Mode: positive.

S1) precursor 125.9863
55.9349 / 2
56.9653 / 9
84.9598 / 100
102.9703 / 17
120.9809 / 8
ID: Probably not a sample metabolite as such: calcium adduct ion, CaC3H4NO2+. RT = 2.2 min

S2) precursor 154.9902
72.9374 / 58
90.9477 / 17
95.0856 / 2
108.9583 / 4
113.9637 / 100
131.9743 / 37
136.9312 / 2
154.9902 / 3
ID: Reads as inorganic or metal-containing ion. RT = 2.2 min

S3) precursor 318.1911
55.0547 / 7 C4H7+
100.0756 / 10 C5H10NO+
101.0598 / 12 C5H9O2+
102.0316 / 6
123.0441 / 8 C7H7O2+
123.0806 / 13 C8H11O+
158.1181 / 9 C8H16NO2+
161.0591 / 8 C10H9O2+
213.0983 / 7
219.1122 / 11
222.1485 / 16 C13H20NO2+
258.1703 / 100 C13H24NO4+
284.3331 / 7
318.1903 / 77 C15H28NO6+ precursor
ID: Tentative composition C15H28NO6+. RT = 2.2 min

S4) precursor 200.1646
64.9779 / 7
70.0652 / 8 C4H8N+
74.0964 / 6 C4H12N+
86.0966 / 6 C5H12N+
128.9508 / 7
135.9456 / 7
154.1592 / 78 C10H20N+
176.9807 / 14
181.1919 / 6
181.9212 / 6
200.1646 / 100 C11H22NO2+ precursor
ID: Ion C11H22NO2+, likely [M+H]+ of C11H21NO2; structure open. This scan alone may not settle the call. RT = 2.2 min

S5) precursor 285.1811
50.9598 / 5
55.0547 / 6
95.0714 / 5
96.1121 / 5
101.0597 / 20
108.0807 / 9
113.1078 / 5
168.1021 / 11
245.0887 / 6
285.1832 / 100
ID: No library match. Tentative formulas, best first: C14H25N2O4+, score 0.47. By mass alone: 168.1021 C9H14NO2+, 113.1078 C6H13N2+, 108.0807 C7H10N+, 101.0597 C5H9O2+, 55.0547 C4H7+. RT = 2.3 min

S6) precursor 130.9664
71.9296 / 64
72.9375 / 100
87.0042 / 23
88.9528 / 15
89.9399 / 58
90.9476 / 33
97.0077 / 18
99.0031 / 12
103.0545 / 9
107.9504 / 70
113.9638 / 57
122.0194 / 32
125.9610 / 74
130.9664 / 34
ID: Probably not a sample metabolite as such: iron adduct ion, FeC2H5NO2+. RT = 2.3 min

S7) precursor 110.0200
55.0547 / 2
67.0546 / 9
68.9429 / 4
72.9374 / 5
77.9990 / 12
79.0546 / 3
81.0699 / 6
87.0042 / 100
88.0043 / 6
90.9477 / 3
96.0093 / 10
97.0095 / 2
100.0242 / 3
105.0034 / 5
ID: Probably not a sample metabolite as such: magnesium adduct ion, MgC2H4N3O+. This scan alone may not settle the call. RT = 2.4 min

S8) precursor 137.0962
55.9349 / 43
56.9653 / 17
67.0546 / 37 C5H7+
81.0700 / 26 C6H9+
88.9684 / 18
91.0543 / 57 C7H7+
93.0700 / 58 C7H9+
95.0853 / 28 C7H11+
109.0649 / 13 C7H9O+
109.1010 / 33 C8H13+
114.9709 / 21
119.0858 / 39 C9H11+
128.9507 / 87
137.0962 / 100 C9H13O+ precursor
ID: Composition C9H13O+; not identified further. RT = 2.4 min

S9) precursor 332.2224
50.9843 / 2
78.9514 / 2
96.8604 / 2
100.0397 / 3 C4H6NO2+
101.0600 / 5 C5H9O2+
106.0985 / 2
146.0449 / 9
158.0971 / 3 C11H12N+
172.1119 / 6 C12H14N+
186.1279 / 7 C13H16N+
214.1591 / 10 C15H20N+
232.1700 / 9 C15H22NO+
301.3487 / 3
332.2223 / 100 C20H30NO3+ precursor
ID: Tentative composition C20H30NO3+. This scan alone may not settle the call. RT = 2.4 min

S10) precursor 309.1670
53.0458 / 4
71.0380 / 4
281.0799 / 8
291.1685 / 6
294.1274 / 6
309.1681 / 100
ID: Tentative composition C15H26NaO5+. Another ion of the same compound would help confirm this. RT = 2.5 min

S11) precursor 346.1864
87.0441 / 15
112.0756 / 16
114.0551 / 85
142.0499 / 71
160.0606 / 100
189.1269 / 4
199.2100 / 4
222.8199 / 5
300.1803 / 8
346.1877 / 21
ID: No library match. No confident formula. By mass alone: 160.0606 C6H10NO4+, 142.0499 C6H8NO3+, 114.0551 C5H8NO2+, 112.0756 C6H10NO+, 87.0441 C4H7O2+. RT = 2.5 min

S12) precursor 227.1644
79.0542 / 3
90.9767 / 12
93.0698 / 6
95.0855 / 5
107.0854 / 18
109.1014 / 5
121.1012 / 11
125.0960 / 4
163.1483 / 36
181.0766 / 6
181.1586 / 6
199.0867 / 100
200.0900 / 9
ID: Composition C13H23O3+; not identified further. Another ion of the same compound would help confirm this. RT = 2.5 min

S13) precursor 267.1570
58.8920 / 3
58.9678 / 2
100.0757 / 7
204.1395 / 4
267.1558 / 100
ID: Tentative composition C13H24NaO4+. This scan alone may not settle the call. RT = 2.5 min

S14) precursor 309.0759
101.0598 / 9
126.0917 / 5
147.0436 / 8 C9H7O2+
162.1127 / 11
190.1222 / 10
208.1329 / 10
235.0754 / 10 C16H11O2+
263.0705 / 93 C17H11O3+
264.0726 / 9
279.0644 / 18 C17H11O4+
281.0811 / 44 C17H13O4+
291.0653 / 34 C18H11O4+
292.0712 / 11
309.0759 / 100 C18H13O5+ precursor
ID: Ion C18H13O5+, likely [M+H]+ of C18H12O5; structure open. RT = 2.6 min.
Possible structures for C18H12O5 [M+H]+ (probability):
4,9,11-trihydroxy-2-methyl-11H-benzo[b]fluorene-5,10-dione, Cc1cc(O)c2c(c1)C(O)C1=C2C(=O)c2cccc(O)c2C1=O: 6%
Lagumycin B, Cc1cc(O)c2c(c1)COC1=C2C(=O)c2cccc(O)c2C1=O: 5%
none of these: 89%

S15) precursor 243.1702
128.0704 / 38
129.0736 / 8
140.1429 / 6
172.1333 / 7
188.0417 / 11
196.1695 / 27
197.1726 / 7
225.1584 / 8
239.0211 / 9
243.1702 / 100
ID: Tentative composition C12H23N2O3+. This scan alone may not settle the call. RT = 2.6 min

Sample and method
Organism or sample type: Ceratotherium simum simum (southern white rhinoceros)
Instrument: Q Exactive
Material: feces
Method: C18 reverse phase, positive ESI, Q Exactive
Setting: zoo
Extract: methanol-water (1:1)
Health: healthy
Sex: female
Latitude and longitude as deposited: 32.88 N, 117.23 W
Dataset: SD Zoo - Rhino fecal samples 2019
Tags: Rhino, fecal
